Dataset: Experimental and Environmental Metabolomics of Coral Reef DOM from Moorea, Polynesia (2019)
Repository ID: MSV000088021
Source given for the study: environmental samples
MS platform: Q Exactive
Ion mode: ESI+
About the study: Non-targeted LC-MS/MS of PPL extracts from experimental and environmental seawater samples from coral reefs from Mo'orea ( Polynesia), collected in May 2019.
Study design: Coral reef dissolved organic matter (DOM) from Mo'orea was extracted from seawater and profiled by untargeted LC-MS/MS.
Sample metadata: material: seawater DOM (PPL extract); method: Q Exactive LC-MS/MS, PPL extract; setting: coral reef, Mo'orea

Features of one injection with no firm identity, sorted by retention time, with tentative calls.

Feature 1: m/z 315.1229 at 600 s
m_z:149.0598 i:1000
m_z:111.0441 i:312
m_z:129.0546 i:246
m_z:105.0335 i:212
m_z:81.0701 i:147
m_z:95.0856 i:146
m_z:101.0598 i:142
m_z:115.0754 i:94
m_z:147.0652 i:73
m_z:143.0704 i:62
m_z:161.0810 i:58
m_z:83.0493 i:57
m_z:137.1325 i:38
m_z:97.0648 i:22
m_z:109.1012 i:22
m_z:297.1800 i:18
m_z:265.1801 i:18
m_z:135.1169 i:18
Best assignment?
C18H19O5+; most likely C18H18O5 as [M+H]+. No structure assigned. Confidence 0.82.
Chance of each structure for C18H18O5 [M+H]+: Diethylene glycol dibenzoate, O=C(OCCOCCOC(=O)c1ccccc1)c1ccccc1 0.13; none of these 0.87
Annotated peaks: 81.0701 = C6H9+; 83.0493 = C5H7O+; 95.0856 = C7H11+; 101.0598 = C5H9O2+; 105.0335 = C7H5O+; 111.0441 = C6H7O2+; 115.0754 = C6H11O2+; 129.0546 = C6H9O3+ (C12H10O2 lost); 143.0704 = C7H11O3+ (C11H8O2 lost); 147.0652 = C6H11O4+ (C12H8O lost); 149.0598 = C9H9O2+ (C9H10O3 lost); 161.0810 = C7H13O4+ (C11H6O lost)

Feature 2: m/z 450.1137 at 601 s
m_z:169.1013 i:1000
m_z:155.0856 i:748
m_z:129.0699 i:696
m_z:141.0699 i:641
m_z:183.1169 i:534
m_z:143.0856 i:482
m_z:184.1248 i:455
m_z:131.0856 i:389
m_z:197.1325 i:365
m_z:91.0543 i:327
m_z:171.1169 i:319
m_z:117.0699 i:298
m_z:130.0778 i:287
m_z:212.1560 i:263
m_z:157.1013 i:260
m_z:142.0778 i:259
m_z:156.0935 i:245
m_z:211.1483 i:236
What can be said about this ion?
Small ions: 171.1169 C13H15+, 169.1013 C13H13+, 157.1013 C12H13+, 155.0856 C12H11+, 143.0856 C11H11+, 141.0699 C11H9+, 131.0856 C10H11+, 129.0699 C10H9+, 117.0699 C9H9+, 91.0543 C7H7+. Ranked ion formulas (unconfirmed): C25H22Cl2N3O+ 0.29; C15H26NNaO11P+ 0.12. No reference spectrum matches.

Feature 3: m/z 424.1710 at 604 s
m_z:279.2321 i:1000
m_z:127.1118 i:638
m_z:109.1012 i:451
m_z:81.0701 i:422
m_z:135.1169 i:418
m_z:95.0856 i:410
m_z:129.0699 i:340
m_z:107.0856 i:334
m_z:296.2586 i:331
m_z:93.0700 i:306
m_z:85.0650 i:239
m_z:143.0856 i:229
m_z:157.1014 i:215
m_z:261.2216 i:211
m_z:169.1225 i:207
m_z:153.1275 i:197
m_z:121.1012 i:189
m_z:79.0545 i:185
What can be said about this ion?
Small ions: 169.1225 C10H17O2+, 157.1014 C12H13+, 153.1275 C10H17O+, 143.0856 C11H11+, 135.1169 C10H15+, 129.0699 C10H9+, 127.1118 C8H15O+, 121.1012 C9H13+, 109.1012 C8H13+, 107.0856 C8H11+, 95.0856 C7H11+, 93.0700 C7H9+, 85.0650 C5H9O+, 81.0701 C6H9+, 79.0545 C6H7+. No formula scored well. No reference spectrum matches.

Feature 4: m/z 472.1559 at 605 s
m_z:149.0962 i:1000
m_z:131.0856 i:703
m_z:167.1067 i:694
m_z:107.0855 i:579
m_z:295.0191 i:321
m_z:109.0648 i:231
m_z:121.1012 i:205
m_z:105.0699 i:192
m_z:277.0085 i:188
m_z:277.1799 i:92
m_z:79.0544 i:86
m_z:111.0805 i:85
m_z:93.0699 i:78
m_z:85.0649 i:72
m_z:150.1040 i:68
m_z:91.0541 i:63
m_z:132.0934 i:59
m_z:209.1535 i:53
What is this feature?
Small ions: 167.1067 C10H15O2+, 149.0962 C10H13O+, 131.0856 C10H11+, 121.1012 C9H13+, 111.0805 C7H11O+, 109.0648 C7H9O+, 107.0855 C8H11+, 105.0699 C8H9+, 93.0699 C7H9+, 91.0541 C7H7+, 85.0649 C5H9O+, 79.0544 C6H7+. Ranked ion formulas (unconfirmed): C19H26N3O11+ 0.24. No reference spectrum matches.

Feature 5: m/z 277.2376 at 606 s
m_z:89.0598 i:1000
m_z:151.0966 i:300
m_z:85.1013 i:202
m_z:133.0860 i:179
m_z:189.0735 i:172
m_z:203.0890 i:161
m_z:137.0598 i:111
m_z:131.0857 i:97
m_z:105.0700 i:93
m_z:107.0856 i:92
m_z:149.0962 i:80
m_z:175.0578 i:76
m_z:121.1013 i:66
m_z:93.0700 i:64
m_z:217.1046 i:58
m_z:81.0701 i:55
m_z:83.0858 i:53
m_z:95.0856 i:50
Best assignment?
Tentatively 2-[2-(2-nonoxyethoxy)ethoxy]ethanol, CCCCCCCCCOCCOCCOCCO (C15H32O4, [M+H]+). Confidence 0.62.
Chance of each structure for C15H32O4 [M+H]+: 2-[2-(2-nonoxyethoxy)ethoxy]ethanol, CCCCCCCCCOCCOCCOCCO 0.62; none of these 0.38
Annotated peaks: 81.0701 = C6H9+ (C9H24O4 lost); 83.0858 = C6H11+ (C9H22O4 lost); 85.1013 = C6H13+ (C9H20O4 lost); 93.0700 = C7H9+ (C8H24O4 lost); 95.0856 = C7H11+ (C8H22O4 lost); 105.0700 = C8H9+ (C7H24O4 lost); 107.0856 = C8H11+ (C7H22O4 lost); 121.1013 = C9H13+ (C6H20O4 lost); 151.0966 = C6H15O4+ (C9H18 lost)

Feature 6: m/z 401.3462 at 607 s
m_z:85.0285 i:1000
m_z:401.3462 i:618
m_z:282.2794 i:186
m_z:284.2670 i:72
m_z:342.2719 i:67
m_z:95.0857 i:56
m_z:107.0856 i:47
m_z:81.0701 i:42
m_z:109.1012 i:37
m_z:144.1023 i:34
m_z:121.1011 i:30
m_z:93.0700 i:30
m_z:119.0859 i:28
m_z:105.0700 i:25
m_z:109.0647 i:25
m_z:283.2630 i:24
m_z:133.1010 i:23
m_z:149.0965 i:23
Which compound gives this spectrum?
Best ion formula, uncertain: C23H46NO4+. What was isolated is the M+1 isotope of that ion. Confidence 0.78.

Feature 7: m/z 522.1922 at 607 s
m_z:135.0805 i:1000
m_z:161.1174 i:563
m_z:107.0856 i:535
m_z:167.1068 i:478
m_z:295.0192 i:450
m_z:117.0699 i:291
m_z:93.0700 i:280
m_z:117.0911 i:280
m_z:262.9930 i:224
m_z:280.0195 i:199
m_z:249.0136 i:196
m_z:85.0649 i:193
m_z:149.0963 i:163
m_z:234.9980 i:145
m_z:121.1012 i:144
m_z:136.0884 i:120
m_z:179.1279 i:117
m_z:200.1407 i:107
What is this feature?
Small ions: 167.1068 C10H15O2+, 161.1174 C8H17O3+, 149.0963 C10H13O+, 135.0805 C9H11O+, 121.1012 C9H13+, 117.0911 C6H13O2+, 117.0699 C9H9+, 107.0856 C8H11+, 93.0700 C7H9+, 85.0649 C5H9O+. No formula scored well. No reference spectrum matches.

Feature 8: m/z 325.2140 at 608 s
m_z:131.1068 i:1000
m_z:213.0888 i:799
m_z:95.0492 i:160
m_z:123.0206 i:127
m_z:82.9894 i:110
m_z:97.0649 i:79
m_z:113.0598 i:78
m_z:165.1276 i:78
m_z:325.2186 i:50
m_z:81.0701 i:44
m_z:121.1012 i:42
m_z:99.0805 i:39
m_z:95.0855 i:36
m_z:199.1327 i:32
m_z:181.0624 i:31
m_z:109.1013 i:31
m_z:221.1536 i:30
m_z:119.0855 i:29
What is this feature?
Best ion formula, uncertain: C15H34O5P+. Confidence 0.78.
Annotated peaks: 81.0701 = C6H9+; 82.9894 = H4O3P+; 95.0492 = C6H7O+; 97.0649 = C6H9O+; 113.0598 = C6H9O2+; 121.1012 = C9H13+; 123.0206 = C3H8O3P+; 131.1068 = C7H15O2+ (C8H19O3P lost); 165.1276 = C11H17O+ (C4H17O4P lost); 213.0888 = C7H18O5P+ (C8H16 lost)

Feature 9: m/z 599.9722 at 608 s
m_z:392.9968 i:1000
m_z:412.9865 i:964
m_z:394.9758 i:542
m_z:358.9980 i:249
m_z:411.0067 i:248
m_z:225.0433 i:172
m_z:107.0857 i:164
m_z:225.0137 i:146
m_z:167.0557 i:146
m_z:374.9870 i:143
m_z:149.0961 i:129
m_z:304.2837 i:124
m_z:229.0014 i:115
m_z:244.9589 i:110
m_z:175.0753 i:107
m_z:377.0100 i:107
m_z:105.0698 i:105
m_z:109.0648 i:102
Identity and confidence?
Small ions: 149.0961 C10H13O+, 109.0648 C7H9O+, 107.0857 C8H11+, 105.0698 C8H9+. No formula scored well. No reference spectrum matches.

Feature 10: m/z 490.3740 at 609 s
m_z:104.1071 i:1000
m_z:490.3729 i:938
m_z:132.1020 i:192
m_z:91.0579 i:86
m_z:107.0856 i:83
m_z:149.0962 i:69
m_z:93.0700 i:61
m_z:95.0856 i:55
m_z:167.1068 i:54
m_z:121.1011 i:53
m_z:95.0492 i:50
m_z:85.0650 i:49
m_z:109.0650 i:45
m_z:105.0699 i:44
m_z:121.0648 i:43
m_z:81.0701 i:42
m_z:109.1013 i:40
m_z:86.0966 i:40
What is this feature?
Tentatively LDGCC 16:0, CCCCCCCCCCCCCCCC(=O)OCC(O)COC(OCC[N+](C)(C)C)C(=O)[O-] or a related isomer (C26H51NO7, [M+H]+). Confidence 0.67.
Chance of each structure for C26H51NO7 [M+H]+: LDGCC 16:0, CCCCCCCCCCCCCCCC(=O)OCC(O)COC(OCC[N+](C)(C)C)C(=O)[O-] 0.67; none of these 0.33
Annotated peaks: 81.0701 = C6H9+; 85.0650 = C5H9O+; 93.0700 = C7H9+; 95.0492 = C6H7O+; 95.0856 = C7H11+; 104.1071 = C5H14NO+; 105.0699 = C8H9+; 107.0856 = C8H11+; 109.0650 = C7H9O+; 109.1013 = C8H13+; 121.0648 = C8H9O+; 121.1011 = C9H13+; 132.1020 = C6H14NO2+; 149.0962 = C10H13O+; 167.1068 = C10H15O2+; 490.3729 = precursor

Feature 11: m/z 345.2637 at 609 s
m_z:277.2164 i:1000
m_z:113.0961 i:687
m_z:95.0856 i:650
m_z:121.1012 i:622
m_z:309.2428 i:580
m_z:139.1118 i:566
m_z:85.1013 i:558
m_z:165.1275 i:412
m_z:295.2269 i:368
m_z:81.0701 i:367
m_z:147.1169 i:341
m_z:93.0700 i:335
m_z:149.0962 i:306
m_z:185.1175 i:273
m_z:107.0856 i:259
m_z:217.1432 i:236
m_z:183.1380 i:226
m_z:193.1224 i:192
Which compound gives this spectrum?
A weak lead: FA 18:1;O3 methyl ester, C19H36O5, [M+H]+. Confidence 0.54.
Annotated peaks: 81.0701 = C6H9+; 85.1013 = C6H13+; 93.0700 = C7H9+; 95.0856 = C7H11+; 107.0856 = C8H11+; 113.0961 = C7H13O+; 121.1012 = C9H13+; 139.1118 = C9H15O+; 147.1169 = C11H15+ (C8H22O5 lost); 149.0962 = C10H13O+ (C9H24O4 lost); 165.1275 = C11H17O+ (C8H20O4 lost); 183.1380 = C11H19O2+ (C8H18O3 lost); 185.1175 = C10H17O3+ (C9H20O2 lost); 217.1432 = C11H21O4+ (C8H16O lost); 277.2164 = C18H29O2+ (CH8O3 lost); 295.2269 = C18H31O3+ (CH6O2 lost); 309.2428 = C19H33O3+ (2 H2O lost)

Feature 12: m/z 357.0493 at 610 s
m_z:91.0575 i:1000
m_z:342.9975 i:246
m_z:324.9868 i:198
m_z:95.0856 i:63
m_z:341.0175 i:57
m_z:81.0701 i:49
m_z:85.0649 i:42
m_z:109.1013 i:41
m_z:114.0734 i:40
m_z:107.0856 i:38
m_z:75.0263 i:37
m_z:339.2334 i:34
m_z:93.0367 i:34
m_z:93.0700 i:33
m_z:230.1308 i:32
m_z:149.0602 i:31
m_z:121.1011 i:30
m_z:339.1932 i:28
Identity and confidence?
Small ions: 95.0856 C7H11+. Ranked ion formulas (unconfirmed): C15H18ClN2O2S2+ 0.22. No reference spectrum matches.

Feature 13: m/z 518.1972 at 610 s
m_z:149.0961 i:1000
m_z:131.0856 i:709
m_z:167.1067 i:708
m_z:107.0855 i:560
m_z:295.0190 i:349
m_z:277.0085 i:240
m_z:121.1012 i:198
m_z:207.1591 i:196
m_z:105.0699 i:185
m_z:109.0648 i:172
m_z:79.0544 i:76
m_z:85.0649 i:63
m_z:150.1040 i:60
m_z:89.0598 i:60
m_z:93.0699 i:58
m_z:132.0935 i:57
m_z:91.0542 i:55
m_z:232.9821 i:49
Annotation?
Small ions: 167.1067 C10H15O2+, 149.0961 C10H13O+, 131.0856 C10H11+, 121.1012 C9H13+, 109.0648 C7H9O+, 107.0855 C8H11+, 105.0699 C8H9+, 93.0699 C7H9+, 91.0542 C7H7+, 89.0598 C4H9O2+, 85.0649 C5H9O+, 79.0544 C6H7+. No formula scored well. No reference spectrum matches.

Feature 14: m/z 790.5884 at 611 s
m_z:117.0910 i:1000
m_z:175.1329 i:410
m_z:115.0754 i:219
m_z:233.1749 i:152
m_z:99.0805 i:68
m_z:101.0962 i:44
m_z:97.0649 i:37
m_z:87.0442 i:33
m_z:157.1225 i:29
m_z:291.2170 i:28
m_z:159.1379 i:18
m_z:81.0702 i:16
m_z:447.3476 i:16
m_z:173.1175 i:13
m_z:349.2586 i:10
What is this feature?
Likely CC(O)COC(C)COC(C)COC(C)COC(C)COC(C)COC(C)COC(C)COC(C)COC(C)COC(C)COC(C)COC(C)CO (C39H80O14, [M+NH4]+). Likely class: Organooxygen compounds. Confidence 0.76.
Chance of each structure for C39H80O14 [M+NH4]+: CC(O)COC(C)COC(C)COC(C)COC(C)COC(C)COC(C)COC(C)COC(C)COC(C)COC(C)COC(C)COC(C)CO 0.76; none of these 0.24
Annotated peaks: 99.0805 = C6H11O+; 101.0962 = C6H13O+; 115.0754 = C6H11O2+; 117.0910 = C6H13O2+; 175.1329 = C9H19O3+; 233.1749 = C12H25O4+

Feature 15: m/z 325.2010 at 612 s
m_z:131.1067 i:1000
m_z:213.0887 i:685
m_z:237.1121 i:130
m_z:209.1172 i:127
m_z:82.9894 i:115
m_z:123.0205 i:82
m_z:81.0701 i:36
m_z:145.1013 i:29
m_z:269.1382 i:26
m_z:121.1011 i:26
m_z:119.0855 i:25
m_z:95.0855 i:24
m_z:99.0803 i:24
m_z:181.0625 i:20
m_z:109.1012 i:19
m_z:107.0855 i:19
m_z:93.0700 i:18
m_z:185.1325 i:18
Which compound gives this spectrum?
C18H29O5+; most likely C18H28O5 as [M+H]+. No structure assigned. This scan alone may not settle the call. Confidence 0.78.
Annotated peaks: 131.1067 = C7H15O2+ (C11H14O3 lost); 209.1172 = C12H17O3+ (C6H12O2 lost); 237.1121 = C13H17O4+ (C5H12O lost)

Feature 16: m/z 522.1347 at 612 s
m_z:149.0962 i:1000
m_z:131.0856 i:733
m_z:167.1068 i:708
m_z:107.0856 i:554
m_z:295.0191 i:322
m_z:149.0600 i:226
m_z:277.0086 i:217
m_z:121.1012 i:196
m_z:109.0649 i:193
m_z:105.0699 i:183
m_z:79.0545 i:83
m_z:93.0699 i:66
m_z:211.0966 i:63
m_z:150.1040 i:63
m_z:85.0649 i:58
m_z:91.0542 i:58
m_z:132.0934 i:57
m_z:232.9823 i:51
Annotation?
Small ions: 167.1068 C10H15O2+, 149.0962 C10H13O+, 131.0856 C10H11+, 121.1012 C9H13+, 109.0649 C7H9O+, 107.0856 C8H11+, 105.0699 C8H9+, 93.0699 C7H9+, 91.0542 C7H7+, 85.0649 C5H9O+, 79.0545 C6H7+. Ranked ion formulas (unconfirmed): C18H30NNaO13P+ 0.19. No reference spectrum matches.

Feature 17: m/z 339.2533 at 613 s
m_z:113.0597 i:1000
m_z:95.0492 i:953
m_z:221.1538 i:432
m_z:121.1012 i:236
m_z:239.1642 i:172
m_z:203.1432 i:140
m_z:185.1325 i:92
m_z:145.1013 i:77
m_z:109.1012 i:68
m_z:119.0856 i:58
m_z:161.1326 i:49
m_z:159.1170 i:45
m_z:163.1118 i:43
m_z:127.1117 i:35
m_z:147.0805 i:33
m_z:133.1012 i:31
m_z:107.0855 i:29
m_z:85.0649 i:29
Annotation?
C20H35O4+; most likely C20H34O4 as [M+H]+. No structure assigned. Confidence 0.88.
Annotated peaks: 95.0492 = C6H7O+; 109.1012 = C8H13+; 113.0597 = C6H9O2+; 119.0856 = C9H11+; 121.1012 = C9H13+; 145.1013 = C11H13+ (C9H22O4 lost); 159.1170 = C12H15+ (C8H20O4 lost); 161.1326 = C12H17+ (C8H18O4 lost); 163.1118 = C11H15O+ (C9H20O3 lost); 185.1325 = C14H17+ (C6H18O4 lost); 221.1538 = C14H21O2+ (C6H14O2 lost); 239.1642 = C14H23O3+ (C6H12O lost)

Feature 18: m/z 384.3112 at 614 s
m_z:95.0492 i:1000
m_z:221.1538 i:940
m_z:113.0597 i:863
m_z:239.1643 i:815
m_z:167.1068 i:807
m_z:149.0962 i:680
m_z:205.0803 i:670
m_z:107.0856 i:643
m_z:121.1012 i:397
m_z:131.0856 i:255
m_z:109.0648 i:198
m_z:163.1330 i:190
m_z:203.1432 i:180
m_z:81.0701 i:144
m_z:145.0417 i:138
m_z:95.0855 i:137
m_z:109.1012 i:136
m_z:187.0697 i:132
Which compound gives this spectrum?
Best ion formula, uncertain: C22H42NO4+. This ion alone may not settle the call. Confidence 0.64.
Annotated peaks: 81.0701 = C6H9+; 95.0492 = C6H7O+; 95.0855 = C7H11+; 107.0856 = C8H11+; 109.0648 = C7H9O+; 109.1012 = C8H13+; 113.0597 = C6H9O2+; 121.1012 = C9H13+; 131.0856 = C10H11+; 149.0962 = C10H13O+; 163.1330 = C8H19O3+; 167.1068 = C10H15O2+; 203.1432 = C14H19O+ (C8H23NO3 lost); 239.1643 = C14H23O3+ (C8H19NO lost)

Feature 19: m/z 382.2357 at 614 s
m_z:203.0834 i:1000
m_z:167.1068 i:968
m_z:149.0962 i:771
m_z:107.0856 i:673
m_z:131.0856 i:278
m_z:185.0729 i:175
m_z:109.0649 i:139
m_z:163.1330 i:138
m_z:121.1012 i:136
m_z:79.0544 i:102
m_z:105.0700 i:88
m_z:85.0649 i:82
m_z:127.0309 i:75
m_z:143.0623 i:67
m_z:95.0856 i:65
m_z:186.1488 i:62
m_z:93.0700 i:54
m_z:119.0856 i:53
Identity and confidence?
Small ions: 167.1068 C10H15O2+, 163.1330 C8H19O3+, 149.0962 C10H13O+, 131.0856 C10H11+, 121.1012 C9H13+, 119.0856 C9H11+, 109.0649 C7H9O+, 107.0856 C8H11+, 105.0700 C8H9+, 95.0856 C7H11+, 93.0700 C7H9+, 85.0649 C5H9O+, 79.0544 C6H7+. Ranked ion formulas (unconfirmed): C17H37NO6P+ 0.08. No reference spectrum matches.

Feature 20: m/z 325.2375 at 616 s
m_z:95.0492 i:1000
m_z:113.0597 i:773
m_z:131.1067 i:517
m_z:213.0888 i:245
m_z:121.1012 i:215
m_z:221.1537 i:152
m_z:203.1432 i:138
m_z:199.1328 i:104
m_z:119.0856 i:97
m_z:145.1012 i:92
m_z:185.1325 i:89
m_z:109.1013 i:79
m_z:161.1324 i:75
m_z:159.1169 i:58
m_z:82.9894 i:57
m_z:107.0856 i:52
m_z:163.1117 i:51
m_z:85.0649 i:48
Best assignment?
C19H33O4+; most likely C19H32O4 as [M+H]+. No structure assigned. Confidence 0.85.
Annotated peaks: 85.0649 = C5H9O+; 95.0492 = C6H7O+; 107.0856 = C8H11+; 109.1013 = C8H13+; 113.0597 = C6H9O2+; 119.0856 = C9H11+; 121.1012 = C9H13+; 131.1067 = C7H15O2+ (C12H18O2 lost); 145.1012 = C11H13+ (C8H20O4 lost); 159.1169 = C12H15+ (C7H18O4 lost); 161.1324 = C12H17+ (C7H16O4 lost); 163.1117 = C11H15O+ (C8H18O3 lost); 199.1328 = C11H19O3+ (C8H14O lost); 221.1537 = C14H21O2+ (C5H12O2 lost)

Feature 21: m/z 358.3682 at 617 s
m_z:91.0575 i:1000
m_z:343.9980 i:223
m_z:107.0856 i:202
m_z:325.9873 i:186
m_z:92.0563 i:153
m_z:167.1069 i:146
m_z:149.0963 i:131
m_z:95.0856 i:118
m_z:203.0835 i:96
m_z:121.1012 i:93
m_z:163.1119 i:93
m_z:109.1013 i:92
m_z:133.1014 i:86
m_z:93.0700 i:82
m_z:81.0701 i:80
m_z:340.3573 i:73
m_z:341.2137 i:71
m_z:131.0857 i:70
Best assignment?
Ion formula C22H48NO2+; adduct and structure open. This scan alone may not settle the call.

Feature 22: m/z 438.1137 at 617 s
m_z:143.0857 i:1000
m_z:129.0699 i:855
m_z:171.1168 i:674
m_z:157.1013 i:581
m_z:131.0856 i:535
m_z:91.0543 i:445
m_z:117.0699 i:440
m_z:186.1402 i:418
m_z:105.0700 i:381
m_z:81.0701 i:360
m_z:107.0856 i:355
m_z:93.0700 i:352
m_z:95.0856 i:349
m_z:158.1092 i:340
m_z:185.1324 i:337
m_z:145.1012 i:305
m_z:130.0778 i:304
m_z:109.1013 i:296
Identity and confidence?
Ranked ion formulas (unconfirmed): C24H22Cl2N3O+ 0.51; C14H26NNaO11P+ 0.17. If right, neutral C24H21Cl2N3O, [M+H]+. Assuming C24H22Cl2N3O+: fragment formulas: 185.1324 C14H17+, 171.1168 C13H15+, 157.1013 C12H13+, 145.1012 C11H13+, 143.0857 C11H11+, 131.0856 C10H11+, 129.0699 C10H9+, 117.0699 C9H9+, 109.1013 C8H13+, 107.0856 C8H11+, 105.0700 C8H9+, 95.0856 C7H11+, 93.0700 C7H9+, 91.0543 C7H7+, 81.0701 C6H9+. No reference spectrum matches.

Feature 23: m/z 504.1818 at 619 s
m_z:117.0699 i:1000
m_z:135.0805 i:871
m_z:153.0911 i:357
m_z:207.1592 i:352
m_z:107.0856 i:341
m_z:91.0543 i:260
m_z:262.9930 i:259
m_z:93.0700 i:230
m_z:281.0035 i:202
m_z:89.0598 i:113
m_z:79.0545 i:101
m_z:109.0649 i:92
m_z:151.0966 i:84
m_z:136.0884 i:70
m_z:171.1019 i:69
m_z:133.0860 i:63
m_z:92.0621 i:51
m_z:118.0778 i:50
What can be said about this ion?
Small ions: 171.1019 C9H15O3+, 153.0911 C9H13O2+, 151.0966 C6H15O4+, 135.0805 C9H11O+, 133.0860 C6H13O3+, 117.0699 C9H9+, 109.0649 C7H9O+, 107.0856 C8H11+, 93.0700 C7H9+, 91.0543 C7H7+, 89.0598 C4H9O2+, 79.0545 C6H7+. No formula scored well. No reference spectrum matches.

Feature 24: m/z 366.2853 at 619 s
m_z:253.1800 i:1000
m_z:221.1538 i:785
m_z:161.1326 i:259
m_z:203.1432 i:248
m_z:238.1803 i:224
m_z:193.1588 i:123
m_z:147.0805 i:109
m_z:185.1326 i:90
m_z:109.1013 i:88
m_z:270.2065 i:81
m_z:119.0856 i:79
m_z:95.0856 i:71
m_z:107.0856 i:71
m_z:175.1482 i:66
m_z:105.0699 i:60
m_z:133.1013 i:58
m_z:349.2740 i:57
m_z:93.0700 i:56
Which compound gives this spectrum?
Best ion formula, uncertain: C18H40NO6+. This scan alone may not settle the call. Confidence 0.72.
Annotated peaks: 93.0700 = C7H9+; 95.0856 = C7H11+; 105.0699 = C8H9+; 107.0856 = C8H11+; 109.1013 = C8H13+; 119.0856 = C9H11+; 133.1013 = C10H13+; 147.0805 = C10H11O+; 161.1326 = C12H17+; 175.1482 = C13H19+ (C5H21NO6 lost); 185.1326 = C14H17+ (C4H23NO6 lost); 193.1588 = C13H21O+ (C5H19NO5 lost); 253.1800 = C15H25O3+ (C3H15NO3 lost); 270.2065 = C15H28NO3+ (C3H12O3 lost)

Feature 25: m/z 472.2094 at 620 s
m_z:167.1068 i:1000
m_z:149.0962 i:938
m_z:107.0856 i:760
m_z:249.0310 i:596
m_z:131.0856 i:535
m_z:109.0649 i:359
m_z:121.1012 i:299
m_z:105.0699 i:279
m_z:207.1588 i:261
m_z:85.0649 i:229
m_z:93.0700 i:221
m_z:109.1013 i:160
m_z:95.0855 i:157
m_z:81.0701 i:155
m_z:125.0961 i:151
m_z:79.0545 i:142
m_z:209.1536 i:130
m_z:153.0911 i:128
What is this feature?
Best ion formula, uncertain: C24H35KNO6+. This ion alone may not settle the call. Confidence 0.80.
Annotated peaks: 79.0545 = C6H7+; 81.0701 = C6H9+; 85.0649 = C5H9O+; 93.0700 = C7H9+; 95.0855 = C7H11+; 105.0699 = C8H9+; 107.0856 = C8H11+; 109.0649 = C7H9O+; 109.1013 = C8H13+; 121.1012 = C9H13+; 125.0961 = C8H13O+; 131.0856 = C10H11+; 149.0962 = C10H13O+; 153.0911 = C9H13O2+; 167.1068 = C10H15O2+; 207.1588 = C10H23O4+; 209.1536 = C13H21O2+; 249.0310 = C14H10KO2+
